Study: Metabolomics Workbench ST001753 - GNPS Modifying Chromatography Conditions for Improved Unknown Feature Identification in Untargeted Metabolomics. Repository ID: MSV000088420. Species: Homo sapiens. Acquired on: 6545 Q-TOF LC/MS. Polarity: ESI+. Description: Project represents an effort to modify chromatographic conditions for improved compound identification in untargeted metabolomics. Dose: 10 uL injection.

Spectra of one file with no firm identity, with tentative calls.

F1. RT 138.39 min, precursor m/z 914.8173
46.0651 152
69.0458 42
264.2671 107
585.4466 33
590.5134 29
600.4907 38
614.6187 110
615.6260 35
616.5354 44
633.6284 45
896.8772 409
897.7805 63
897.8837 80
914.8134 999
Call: Best ion formula, uncertain: C58H108NO6+.

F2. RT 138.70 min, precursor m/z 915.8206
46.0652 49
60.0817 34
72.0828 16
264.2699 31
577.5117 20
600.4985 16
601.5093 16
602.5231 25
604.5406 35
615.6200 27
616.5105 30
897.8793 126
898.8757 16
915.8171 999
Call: Small ions: 46.0652 C2H8N+.

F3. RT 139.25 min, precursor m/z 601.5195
55.0543 73 C4H7+
69.0689 68 C5H9+
81.0701 49 C6H9+
83.0855 44 C6H11+
93.0700 40 C7H9+
95.0853 110 C7H11+
107.0845 33 C8H11+
121.1021 56
123.1176 36 C9H15+
151.1490 23
163.1491 27
263.2379 30
265.2498 40
601.5175 999 precursor
Call: Best ion formula, uncertain: C39H69O4+.
